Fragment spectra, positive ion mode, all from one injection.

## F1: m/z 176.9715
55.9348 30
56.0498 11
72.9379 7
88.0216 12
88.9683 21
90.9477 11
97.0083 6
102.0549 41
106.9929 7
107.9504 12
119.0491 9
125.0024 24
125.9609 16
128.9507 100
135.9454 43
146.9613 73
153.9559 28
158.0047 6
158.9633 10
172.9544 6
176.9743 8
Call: Reads as inorganic or metal-containing ion. Confidence 0.80. Observed at 112 s.

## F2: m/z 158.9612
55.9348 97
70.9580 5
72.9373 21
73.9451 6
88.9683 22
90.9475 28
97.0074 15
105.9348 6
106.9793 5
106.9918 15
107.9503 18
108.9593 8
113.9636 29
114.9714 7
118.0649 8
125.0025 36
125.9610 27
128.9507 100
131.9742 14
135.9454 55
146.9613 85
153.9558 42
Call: Reads as inorganic or metal-containing ion. Confidence 0.80. Observed at 117 s.

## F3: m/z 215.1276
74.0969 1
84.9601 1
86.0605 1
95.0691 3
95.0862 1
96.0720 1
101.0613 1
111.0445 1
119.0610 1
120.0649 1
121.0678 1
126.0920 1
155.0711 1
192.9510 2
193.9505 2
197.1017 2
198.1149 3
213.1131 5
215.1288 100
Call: Tentative composition C11H19O4+. Another ion of the same compound would help confirm this. Observed at 113 s.

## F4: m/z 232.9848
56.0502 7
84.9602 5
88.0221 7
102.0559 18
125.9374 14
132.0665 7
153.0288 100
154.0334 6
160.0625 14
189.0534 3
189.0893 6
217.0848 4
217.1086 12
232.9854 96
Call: Losses from the precursor: SO3 to 153.0288. By mass alone: 153.0288 C6H5N2O3+. No confident formula. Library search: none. Observed at 116 s.

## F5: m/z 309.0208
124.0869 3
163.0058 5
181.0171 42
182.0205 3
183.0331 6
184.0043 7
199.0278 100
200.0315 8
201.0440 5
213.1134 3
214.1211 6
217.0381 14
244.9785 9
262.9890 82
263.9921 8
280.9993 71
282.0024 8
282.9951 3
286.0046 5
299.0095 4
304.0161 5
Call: Probably not a sample metabolite as such: calcium adduct ion, CaC11H13N2O4S+. Confidence 0.67. Observed at 113 s.

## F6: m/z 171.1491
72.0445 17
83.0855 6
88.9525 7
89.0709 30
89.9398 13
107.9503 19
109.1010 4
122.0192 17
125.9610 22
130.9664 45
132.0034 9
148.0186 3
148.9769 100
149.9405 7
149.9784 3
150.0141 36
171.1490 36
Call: Tentative composition C9H19N2O+. A better scan would help confirm this. Much of the strong signal is not assigned to this ion. Observed at 122 s.

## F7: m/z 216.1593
56.0498 16 C3H6N+
74.0601 26 C3H8NO+
102.0549 100 C4H8NO2+
103.0588 4
111.0449 4 C6H7O2+
128.9514 5
155.0721 10
173.0822 4
176.9342 3
176.9742 17
192.9510 7
193.9501 8
194.9436 91
194.9849 8
198.1151 7
199.9992 4
200.1278 17 C10H18NO3+
212.9555 5
216.1613 3 C11H22NO3+ precursor
Call: Ion C11H22NO3+, likely [M+H]+ of C11H21NO3; structure open. Likely class: Carboxylic acids and derivatives. Confidence 0.82. Observed at 119 s.
Candidates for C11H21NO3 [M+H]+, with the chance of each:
CCC=CCCCNC(C(=O)O)C(C)O, p=0.21
not listed, p=0.79

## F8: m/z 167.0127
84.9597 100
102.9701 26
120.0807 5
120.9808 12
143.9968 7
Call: Reads as inorganic or metal-containing ion. Confidence 0.80. Observed at 122 s.

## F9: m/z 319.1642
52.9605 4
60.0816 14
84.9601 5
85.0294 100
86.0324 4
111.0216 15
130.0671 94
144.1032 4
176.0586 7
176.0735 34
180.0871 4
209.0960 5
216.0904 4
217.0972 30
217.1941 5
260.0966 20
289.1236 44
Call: By mass alone: 85.0294 C4H5O2+, 60.0816 C3H10N+. No confident formula. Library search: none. Observed at 119 s.

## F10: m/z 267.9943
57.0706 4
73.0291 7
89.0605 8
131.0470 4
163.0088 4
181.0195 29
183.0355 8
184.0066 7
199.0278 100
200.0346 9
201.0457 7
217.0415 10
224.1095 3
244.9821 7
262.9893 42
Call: Reads as metal adduct ion. Confidence 0.72. Observed at 116 s.

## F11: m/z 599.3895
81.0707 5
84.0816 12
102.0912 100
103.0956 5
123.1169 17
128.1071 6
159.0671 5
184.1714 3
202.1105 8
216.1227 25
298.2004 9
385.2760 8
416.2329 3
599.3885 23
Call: By mass alone: 123.1169 C9H15+, 84.0816 C5H10N+, 81.0707 C6H9+. No confident formula. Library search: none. Observed at 121 s.

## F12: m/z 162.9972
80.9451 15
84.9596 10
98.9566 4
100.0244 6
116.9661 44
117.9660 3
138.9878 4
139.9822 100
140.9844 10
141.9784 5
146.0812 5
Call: Reads as inorganic or metal-containing ion. Confidence 0.80. Observed at 117 s.

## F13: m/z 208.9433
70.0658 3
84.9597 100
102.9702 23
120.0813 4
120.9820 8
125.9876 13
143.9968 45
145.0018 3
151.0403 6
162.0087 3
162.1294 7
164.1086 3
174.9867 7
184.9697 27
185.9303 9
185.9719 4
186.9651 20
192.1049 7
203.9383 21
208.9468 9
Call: Reads as inorganic or metal-containing ion. Confidence 0.80. Observed at 121 s.

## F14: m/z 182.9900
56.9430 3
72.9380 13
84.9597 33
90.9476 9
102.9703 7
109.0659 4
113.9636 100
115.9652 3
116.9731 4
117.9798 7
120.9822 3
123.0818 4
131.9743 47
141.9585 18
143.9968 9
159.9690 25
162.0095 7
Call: Reads as inorganic or metal-containing ion. Confidence 0.80. Observed at 118 s.

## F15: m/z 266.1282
195.0917 25 C13H11N2+
196.0950 4
220.9084 1
221.9074 1
266.1281 100 C16H16N3O+ precursor
Call: Ion C16H16N3O+, likely [M+H]+ of C16H15N3O; structure open. Confidence 0.85. Observed at 111 s.

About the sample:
Species: Homo sapiens
Acquired on: Q Exactive
Preparation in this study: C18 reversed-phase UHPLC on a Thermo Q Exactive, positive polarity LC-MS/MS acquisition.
Method: C18 RP-UHPLC, positive mode, Q Exactive
Material: blood plasma
Dataset: ONR HumanStudy
Keywords: Sleep
